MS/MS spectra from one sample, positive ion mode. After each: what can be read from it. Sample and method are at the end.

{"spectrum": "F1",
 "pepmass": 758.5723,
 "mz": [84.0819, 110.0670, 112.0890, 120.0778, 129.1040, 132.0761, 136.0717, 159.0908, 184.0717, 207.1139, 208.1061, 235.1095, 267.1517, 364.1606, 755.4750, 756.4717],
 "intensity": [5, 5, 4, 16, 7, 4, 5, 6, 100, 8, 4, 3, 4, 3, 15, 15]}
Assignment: Likely the lipid PC 34:2 (C42H80NO8P, [M+H]+). RT = 4.8 min.
Peak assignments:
84.0819 = C5H10N+

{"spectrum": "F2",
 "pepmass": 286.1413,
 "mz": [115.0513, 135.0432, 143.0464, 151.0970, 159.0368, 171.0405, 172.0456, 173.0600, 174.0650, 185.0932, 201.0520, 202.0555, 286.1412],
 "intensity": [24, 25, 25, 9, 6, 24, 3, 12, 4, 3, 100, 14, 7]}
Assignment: The ion is C17H20NO3+. Class: Benzodioxoles. A better scan would help confirm this. RT = 5.5 min.
Peak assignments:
286.1412 = C17H20NO3+ precursor
201.0520 = C12H9O3+ (C5H11N lost)
173.0600 = C11H9O2+
143.0464 = C10H7O+
135.0432 = C8H7O2+

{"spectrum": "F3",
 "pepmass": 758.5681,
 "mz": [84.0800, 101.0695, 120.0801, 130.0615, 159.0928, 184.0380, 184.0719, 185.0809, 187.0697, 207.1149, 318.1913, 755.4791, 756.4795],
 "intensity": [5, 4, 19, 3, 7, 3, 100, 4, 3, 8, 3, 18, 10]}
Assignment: Likely formula C42H80NO8P ([M+H]+, ion C42H81NO8P+). Class: Glycerophospholipids. RT = 4.8 min.
Peak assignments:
185.0809 = C9H13O4+
120.0801 = C8H10N+
84.0800 = C5H10N+

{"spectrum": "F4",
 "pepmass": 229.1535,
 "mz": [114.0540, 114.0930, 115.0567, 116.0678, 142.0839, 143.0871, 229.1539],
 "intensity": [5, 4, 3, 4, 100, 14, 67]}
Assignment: Tentatively Tmap, CC(C(=O)N1CCCC1C(=O)[O-])[N+](C)(C)C (C11H21N2O3, [M]+). RT = 0.4 min.
Candidates, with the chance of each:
Tmap, CC(C(=O)N1CCCC1C(=O)[O-])[N+](C)(C)C as [M]+, p=0.68
C[N+](C)(C)CCC(=O)N1CCCC1C(=O)O as [M]+ (in silico), p=0.03
none of these, p=0.29
Peak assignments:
229.1539 = C11H21N2O3+ precursor
142.0839 = C7H12NO2+ (C4H9NO lost)
114.0540 = C5H8NO2+

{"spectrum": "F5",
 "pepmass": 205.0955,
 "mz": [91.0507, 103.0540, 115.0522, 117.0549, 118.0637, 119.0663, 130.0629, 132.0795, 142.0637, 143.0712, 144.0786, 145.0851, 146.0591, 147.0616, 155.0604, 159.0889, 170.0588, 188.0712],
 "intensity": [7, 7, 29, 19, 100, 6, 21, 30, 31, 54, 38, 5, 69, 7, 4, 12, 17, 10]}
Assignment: Likely Tryptophan, NC(Cc1c[nH]c2ccccc12)C(=O)O (C11H12N2O2, [M+H]+). Class: Indoles and derivatives. RT = 0.8 min.
Candidates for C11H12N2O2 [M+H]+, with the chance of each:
Tryptophan, NC(Cc1c[nH]c2ccccc12)C(=O)O, p=0.72
none of these, p=0.28
Peak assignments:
188.0712 = C11H10NO2+ (NH3 lost)
170.0588 = C11H8NO+ (H2O + NH3 lost)
159.0889 = C10H11N2+ tryptophan immonium
146.0591 = C9H8NO+ (C2H5NO lost)
144.0786 = C10H10N+ (CH3NO2 lost)
142.0637 = C10H8N+ (CH5NO2 lost)
132.0795 = C9H10N+ (*Cc1c[nH]c2ccccc12)
130.0629 = C9H8N+ indolylmethyl (quinolinium)
118.0637 = C8H8N+ (*c1c[nH]c2ccccc12)
115.0522 = C9H7+ (C2H6N2O2 lost)
103.0540 = C8H7+
91.0507 = C2H7N2O2+

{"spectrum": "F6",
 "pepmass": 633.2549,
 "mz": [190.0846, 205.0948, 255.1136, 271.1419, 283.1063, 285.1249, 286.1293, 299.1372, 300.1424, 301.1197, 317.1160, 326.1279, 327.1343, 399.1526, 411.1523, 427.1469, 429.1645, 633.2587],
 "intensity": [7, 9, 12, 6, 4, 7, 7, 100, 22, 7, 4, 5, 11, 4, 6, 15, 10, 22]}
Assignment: Best ion formula, uncertain: C33H37N4O9+. RT = 5.3 min.
Peak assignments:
633.2587 = C33H37N4O9+ precursor
326.1279 = C21H16N3O+
317.1160 = C21H17O3+
299.1372 = C17H19N2O3+
271.1419 = C16H19N2O2+
205.0948 = C11H13N2O2+
190.0846 = C11H12NO2+

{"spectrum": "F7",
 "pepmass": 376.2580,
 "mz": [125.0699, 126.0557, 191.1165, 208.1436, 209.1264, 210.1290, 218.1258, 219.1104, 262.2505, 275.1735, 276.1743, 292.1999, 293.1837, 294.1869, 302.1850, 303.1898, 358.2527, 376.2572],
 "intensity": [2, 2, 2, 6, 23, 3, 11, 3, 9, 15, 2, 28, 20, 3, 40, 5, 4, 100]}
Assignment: Tentatively CC(C)(C)C(=O)Nc1cc(NC(=O)C(C)(C)C)cc(NC(=O)C(C)(C)C)c1 (C21H33N3O3, [M+H]+). Class: Benzene and substituted derivatives. RT = 5.5 min.
Candidates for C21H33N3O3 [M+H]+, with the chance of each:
CC(C)(C)C(=O)Nc1cc(NC(=O)C(C)(C)C)cc(NC(=O)C(C)(C)C)c1, p=0.70
none of these, p=0.30
Peak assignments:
376.2572 = C21H34N3O3+ precursor
302.1850 = C17H24N3O2+ (C4H10O lost)
293.1837 = C16H25N2O3+ (C5H9N lost)
292.1999 = C16H26N3O2+ (C5H8O lost)
275.1735 = C16H23N2O2+
262.2505 = C18H32N+
219.1104 = C12H15N2O2+
218.1258 = C12H16N3O+
209.1264 = C11H17N2O2+
208.1436 = C11H18N3O+
191.1165 = C11H15N2O+
126.0557 = C6H8NO2+
125.0699 = C6H9N2O+

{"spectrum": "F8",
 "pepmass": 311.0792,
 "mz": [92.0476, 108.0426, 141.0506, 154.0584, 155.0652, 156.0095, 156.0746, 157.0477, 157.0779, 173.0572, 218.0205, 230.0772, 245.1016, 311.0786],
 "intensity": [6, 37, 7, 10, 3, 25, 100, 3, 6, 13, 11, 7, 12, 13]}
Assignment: Likely Sulfadimethoxine, COc1cc(NS(=O)(=O)c2ccc(N)cc2)nc(OC)n1 (C12H14N4O4S, [M+H]+). Class: Benzene and substituted derivatives. A better scan would help confirm this. RT = 3.8 min.
Candidates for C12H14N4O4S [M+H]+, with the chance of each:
Sulfadimethoxine, COc1cc(NS(=O)(=O)c2ccc(N)cc2)nc(OC)n1, p=0.71
sulphamoprine, COc1cc(OC)nc(NS(=O)(=O)c2ccc(N)cc2)n1, p=0.08
Sulfadoxine, COc1ncnc(NS(=O)(=O)c2ccc(N)cc2)c1OC, p=0.04
none of these, p=0.17
Peak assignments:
311.0786 = C12H15N4O4S+ precursor
245.1016 = C12H13N4O2+ (H2O2S lost)
156.0746 = C6H10N3O2+ (*Nc1cc(OC)nc(OC)n1)
156.0095 = C6H6NO2S+ (*S(=O)(=O)c1ccc(N)cc1)
154.0584 = C6H8N3O2+ (*Nc1cc(OC)nc(OC)n1)
108.0426 = C6H6NO+
92.0476 = C6H6N+ (*c1ccc(N)cc1)

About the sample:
Sample origin: Homo sapiens
Instrument: maXis
Material: plasma
Dataset: S aureus infection biomarkers
